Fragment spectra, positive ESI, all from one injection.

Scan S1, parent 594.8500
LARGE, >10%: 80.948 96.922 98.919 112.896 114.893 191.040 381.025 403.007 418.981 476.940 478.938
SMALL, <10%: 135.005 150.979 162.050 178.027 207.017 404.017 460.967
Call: Likely inorganic or metal-containing ion. A better scan would help confirm this. Observed at 0.3 min.

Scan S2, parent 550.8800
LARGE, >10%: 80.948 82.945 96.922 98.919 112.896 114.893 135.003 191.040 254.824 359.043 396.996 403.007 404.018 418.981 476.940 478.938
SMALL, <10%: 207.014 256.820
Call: Likely inorganic or metal-containing ion. Observed at 0.3 min.

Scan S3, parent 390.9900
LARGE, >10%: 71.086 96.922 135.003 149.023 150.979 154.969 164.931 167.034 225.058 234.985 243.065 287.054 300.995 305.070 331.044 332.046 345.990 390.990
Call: Small ions: 71.086 C5H11+. Observed at 0.3 min.

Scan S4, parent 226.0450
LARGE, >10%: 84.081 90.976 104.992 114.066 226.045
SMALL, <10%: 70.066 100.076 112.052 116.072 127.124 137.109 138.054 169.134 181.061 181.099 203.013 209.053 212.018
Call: Formula candidates: C8H8N3O5+ (40% of fragment height). Observed at 0.4 min.

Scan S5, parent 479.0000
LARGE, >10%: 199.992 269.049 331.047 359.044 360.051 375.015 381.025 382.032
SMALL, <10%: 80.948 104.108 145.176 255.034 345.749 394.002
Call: Losses from the precursor: H3PO4 to 381.025. Small ions: 104.108 C5H14NO+. Observed at 0.4 min.

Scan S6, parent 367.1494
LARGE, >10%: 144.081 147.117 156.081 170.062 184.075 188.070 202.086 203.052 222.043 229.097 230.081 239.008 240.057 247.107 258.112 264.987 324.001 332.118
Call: Small ions: 156.081 C11H10N+, 147.117 C11H15+, 144.081 C10H10N+. Observed at 0.4 min.

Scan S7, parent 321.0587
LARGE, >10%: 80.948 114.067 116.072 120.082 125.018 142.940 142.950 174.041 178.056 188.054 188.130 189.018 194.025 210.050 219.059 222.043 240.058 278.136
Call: Losses from the precursor: C5H8O4 to 189.018. Observed at 0.5 min.

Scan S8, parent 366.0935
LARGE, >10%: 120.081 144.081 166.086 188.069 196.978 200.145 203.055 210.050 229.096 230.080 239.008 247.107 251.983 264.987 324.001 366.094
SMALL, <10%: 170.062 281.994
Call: Small ions: 144.081 C10H10N+, 120.081 C8H10N+. Observed at 0.5 min.

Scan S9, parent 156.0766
LARGE, >10%: 97.008 106.992 110.071 [C5H8N3+ histidine immonium] 112.076 125.002 156.076 [C6H10N3O2+ (precursor)]
SMALL, <10%: 56.965 58.065 [C3H8N+ (loss of C3H2N2O2)] 70.065 [C4H8N+ (loss of C2H2N2O2)] 74.931 83.060 95.060 [C5H7N2+ (loss of CH3NO2)] 97.065 111.074 112.112 115.964 116.070 140.070
Call: [M+H]+ of C6H9N3O2, probably histidine, NC(Cc1c[nH]cn1)C(=O)O. Likely class: Carboxylic acids and derivatives. Observed at 0.5 min.
Structure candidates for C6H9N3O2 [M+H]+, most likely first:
  0.75 histidine, NC(Cc1c[nH]cn1)C(=O)O
  0.25 something else

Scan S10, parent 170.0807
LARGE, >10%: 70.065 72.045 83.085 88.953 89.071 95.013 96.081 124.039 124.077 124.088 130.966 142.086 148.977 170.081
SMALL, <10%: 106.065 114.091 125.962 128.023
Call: Composition C8H12NO3+; not identified further. A better scan would help confirm this. Observed at 0.5 min.

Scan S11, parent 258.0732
LARGE, >10%: 104.107 [C5H14NO+] 234.955
SMALL, <10%: 58.065 70.066 80.948 84.081 [C5H10N+] 86.097 [C5H12N+] 105.111 116.072 121.102 125.001 154.944 172.954 184.075 190.788 190.966 207.020 214.145
Call: Tentatively pantothenic acid, CC(C)(CO)C(O)C(=O)NCCC(=O)O or a related isomer (C9H17NO5, [M+K]+). This ion alone may not settle the call. Observed at 0.6 min.

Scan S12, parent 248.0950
LARGE, >10%: 83.049 [C5H7O+] 86.096 107.049 [C7H7O+] 116.071 125.061 132.104 135.044 [C8H7O2+] 153.055 [C8H9O3+ (loss of C2H9NOS)] 160.060 [C6H10NO4+ (loss of C4H8S)] 171.065 [C8H11O4+ (loss of C2H7NS)] 184.112 188.109 201.123 226.954 230.117 230.137 231.068 [C10H15O4S+ (loss of NH3)] 231.120
Call: Composition C10H18NO4S+; not identified further. Observed at 0.6 min.

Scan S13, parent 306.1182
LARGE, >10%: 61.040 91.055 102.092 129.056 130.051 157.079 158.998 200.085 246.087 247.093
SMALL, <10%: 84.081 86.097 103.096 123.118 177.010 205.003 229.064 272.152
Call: Small ions: 102.092 C5H12NO+, 91.055 C7H7+, 86.097 C5H12N+, 84.081 C5H10N+. Observed at 0.6 min.

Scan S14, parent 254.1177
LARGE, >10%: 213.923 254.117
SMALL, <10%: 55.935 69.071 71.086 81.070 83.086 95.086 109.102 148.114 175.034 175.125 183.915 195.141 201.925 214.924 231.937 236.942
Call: Small ions: 95.086 C7H11+, 83.086 C6H11+, 81.070 C6H9+, 71.086 C5H11+, 69.071 C5H9+. Observed at 0.7 min.

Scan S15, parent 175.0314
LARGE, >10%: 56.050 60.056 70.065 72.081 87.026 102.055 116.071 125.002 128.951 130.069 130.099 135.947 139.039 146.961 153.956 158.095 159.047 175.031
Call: Small ions: 102.055 C4H8NO2+. Observed at 0.7 min.

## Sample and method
Species: Homo sapiens
MS platform: Q Exactive
Preparation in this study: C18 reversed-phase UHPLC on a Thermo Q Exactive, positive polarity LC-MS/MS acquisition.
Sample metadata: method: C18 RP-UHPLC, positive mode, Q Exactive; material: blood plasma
Study: ONR HumanStudy
Tags: Sleep
Repository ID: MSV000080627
